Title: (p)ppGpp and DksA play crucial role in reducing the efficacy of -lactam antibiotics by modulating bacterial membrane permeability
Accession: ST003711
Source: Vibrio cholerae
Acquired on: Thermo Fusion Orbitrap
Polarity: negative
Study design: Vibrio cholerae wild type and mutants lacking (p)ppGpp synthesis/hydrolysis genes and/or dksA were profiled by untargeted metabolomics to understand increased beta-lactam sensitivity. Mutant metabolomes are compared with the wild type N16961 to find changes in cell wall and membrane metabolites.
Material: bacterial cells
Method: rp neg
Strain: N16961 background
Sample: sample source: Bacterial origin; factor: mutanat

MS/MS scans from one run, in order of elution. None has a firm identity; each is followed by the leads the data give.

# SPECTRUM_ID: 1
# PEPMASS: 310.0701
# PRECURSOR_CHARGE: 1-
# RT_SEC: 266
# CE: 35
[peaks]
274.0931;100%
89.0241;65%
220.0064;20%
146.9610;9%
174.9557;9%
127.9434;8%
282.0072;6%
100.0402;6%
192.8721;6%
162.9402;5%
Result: Mass differences fit HCl to 274.0931. Best ion formula, uncertain: C11H17ClNO7-. Estimated probability 0.52.
Candidates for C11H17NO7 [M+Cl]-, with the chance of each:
  CC(O)=NC1C2OCC(O2)C(O)C1OC(C)C(=O)O (0.45)
  not listed (0.55)

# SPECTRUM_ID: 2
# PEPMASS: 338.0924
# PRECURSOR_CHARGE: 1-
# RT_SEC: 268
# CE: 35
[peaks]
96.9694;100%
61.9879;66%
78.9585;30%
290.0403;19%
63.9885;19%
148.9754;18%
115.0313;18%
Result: Formula candidates: C12H22NO6P2- 0.26. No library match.

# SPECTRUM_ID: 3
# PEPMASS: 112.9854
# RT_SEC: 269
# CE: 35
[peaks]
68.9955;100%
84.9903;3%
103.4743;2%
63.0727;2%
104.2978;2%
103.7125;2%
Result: Mass differences fit CO2 to 68.9955. Tentatively Trifluoroacetic acid, O=C(O)C(F)(F)F (C2HF3O2, [M-H]-). Likely class: Carboxylic acids and derivatives. Estimated probability 0.51.
Candidates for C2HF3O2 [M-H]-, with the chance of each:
  Trifluoroacetic acid, O=C(O)C(F)(F)F (0.51)
  not listed (0.49)

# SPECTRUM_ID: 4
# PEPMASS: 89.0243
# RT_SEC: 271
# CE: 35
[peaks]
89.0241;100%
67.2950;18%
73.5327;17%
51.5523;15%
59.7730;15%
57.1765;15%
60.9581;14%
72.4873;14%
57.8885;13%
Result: Best ion formula, uncertain: C3H5O3-. May be an in-source fragment. Some main peaks are unassigned, so the spectrum may be mixed.

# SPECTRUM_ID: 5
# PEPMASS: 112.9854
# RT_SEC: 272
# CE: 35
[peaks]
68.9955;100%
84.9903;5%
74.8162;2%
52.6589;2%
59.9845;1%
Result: Mass differences fit CO2 to 68.9955. [M-H]- of C2HF3O2; a weak lead is Trifluoroacetic acid, O=C(O)C(F)(F)F or something close to it. Likely class: Carboxylic acids and derivatives. Estimated probability 0.52.
Candidates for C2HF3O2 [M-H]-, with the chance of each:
  Trifluoroacetic acid, O=C(O)C(F)(F)F (0.48)
  not listed (0.52)

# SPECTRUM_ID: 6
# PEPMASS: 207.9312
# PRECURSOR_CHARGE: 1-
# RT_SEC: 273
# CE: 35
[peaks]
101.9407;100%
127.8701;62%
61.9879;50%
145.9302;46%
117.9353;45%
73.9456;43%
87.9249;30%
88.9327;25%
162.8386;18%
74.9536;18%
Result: Likely inorganic or metal-containing ion. Estimated probability 0.80.

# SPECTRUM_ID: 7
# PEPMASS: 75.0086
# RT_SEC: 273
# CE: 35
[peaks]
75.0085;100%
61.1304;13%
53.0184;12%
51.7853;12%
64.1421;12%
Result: The ion is C2H3O3-. A better scan would help confirm this.

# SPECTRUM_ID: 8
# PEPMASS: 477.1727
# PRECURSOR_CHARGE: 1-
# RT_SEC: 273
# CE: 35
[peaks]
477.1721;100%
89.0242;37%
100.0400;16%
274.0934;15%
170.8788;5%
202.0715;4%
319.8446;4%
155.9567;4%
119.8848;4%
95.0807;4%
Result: Mass differences fit C8H13NO5 to 274.0934. Fragments: 274.0934 C11H16NO7-, 100.0400 C4H6NO2-, 89.0242 C3H5O3-. [M-H]- of C19H30N2O12; a weak lead is (NAG)(anNAM)-None, CC(=O)NC1C(OC2C3COC(O3)C(NC(C)=O)C2OC(C)C(=O)O)OC(CO)C(O)C1O or something close to it. Estimated probability 0.69.
Candidates, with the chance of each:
  (NAG)(anNAM)-None, CC(=O)NC1C(OC2C3COC(O3)C(NC(C)=O)C2OC(C)C(=O)O)OC(CO)C(O)C1O as [M-H]- (0.32)
  (NAG)(NAM)-None, CC(=O)NC1C(OC2C(CO)OC(O)C(NC(C)=O)C2OC(C)C(=O)O)OC(CO)C(O)C1O as [M-H-H2O]- (0.06)
  not listed (0.62)

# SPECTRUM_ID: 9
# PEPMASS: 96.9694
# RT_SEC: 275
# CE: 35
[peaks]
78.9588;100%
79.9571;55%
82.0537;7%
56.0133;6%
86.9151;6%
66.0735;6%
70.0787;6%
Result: Likely inorganic or metal-containing ion. Estimated probability 0.65. The spectrum may be mixed.

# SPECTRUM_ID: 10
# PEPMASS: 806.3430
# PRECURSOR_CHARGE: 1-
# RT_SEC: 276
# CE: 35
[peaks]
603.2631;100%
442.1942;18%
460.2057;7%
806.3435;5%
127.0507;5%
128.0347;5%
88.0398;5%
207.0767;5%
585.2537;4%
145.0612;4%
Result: Mass differences fit C8H13NO5 to 603.2631. [M-H]- of C32H53N7O17; a weak lead is CC(=O)NC1C(O)OC(CO)C(O)C1OC(C)C(=O)NC(C)C(=O)NC(CCC(=O)NC(CCCC(N)C(=O)O)C(=O)NC(C)C(=O)NC(C)C(=O)O)C(=O)O or something close to it. Estimated probability 0.52.
Candidates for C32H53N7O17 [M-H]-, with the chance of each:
  CC(=O)NC1C(O)OC(CO)C(O)C1OC(C)C(=O)NC(C)C(=O)NC(CCC(=O)NC(CCCC(N)C(=O)O)C(=O)NC(C)C(=O)NC(C)C(=O)O)C(=O)O (0.52)
  not listed (0.48)

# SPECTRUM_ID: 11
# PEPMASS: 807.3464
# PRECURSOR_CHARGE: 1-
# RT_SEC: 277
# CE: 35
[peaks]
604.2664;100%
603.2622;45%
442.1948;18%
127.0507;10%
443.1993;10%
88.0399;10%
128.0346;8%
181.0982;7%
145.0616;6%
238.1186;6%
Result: Mass differences fit C8H13NO5 to 604.2664. Likely formula C32H53N7O17 ([M-H]-, ion C32H52N7O17-). The selected precursor is its M+1 isotope peak. Estimated probability 0.86.

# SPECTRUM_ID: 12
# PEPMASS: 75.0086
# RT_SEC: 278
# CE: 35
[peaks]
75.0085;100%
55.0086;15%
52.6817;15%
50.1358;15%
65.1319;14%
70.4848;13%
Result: The ion is C2H3O3-. A better scan would help confirm this.

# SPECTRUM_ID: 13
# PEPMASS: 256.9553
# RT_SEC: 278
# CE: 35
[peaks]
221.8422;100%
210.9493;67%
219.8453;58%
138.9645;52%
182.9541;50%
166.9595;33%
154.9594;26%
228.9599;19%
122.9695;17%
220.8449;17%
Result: Likely inorganic or metal-containing ion. Estimated probability 0.80.

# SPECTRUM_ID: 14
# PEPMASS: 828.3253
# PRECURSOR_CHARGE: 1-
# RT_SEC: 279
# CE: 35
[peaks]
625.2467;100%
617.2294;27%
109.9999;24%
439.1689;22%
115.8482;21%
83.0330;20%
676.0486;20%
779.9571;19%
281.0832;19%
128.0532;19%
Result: Likely formula C32H53N7O17 ([M+Na-2H]-, ion C32H51N7NaO17-). Another ion of the same compound would help confirm this. Estimated probability 0.86.

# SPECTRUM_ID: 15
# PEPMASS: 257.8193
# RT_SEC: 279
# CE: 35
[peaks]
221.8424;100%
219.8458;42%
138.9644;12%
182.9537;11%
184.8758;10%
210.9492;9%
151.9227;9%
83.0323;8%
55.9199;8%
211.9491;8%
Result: Likely inorganic or metal-containing ion. Estimated probability 0.80.
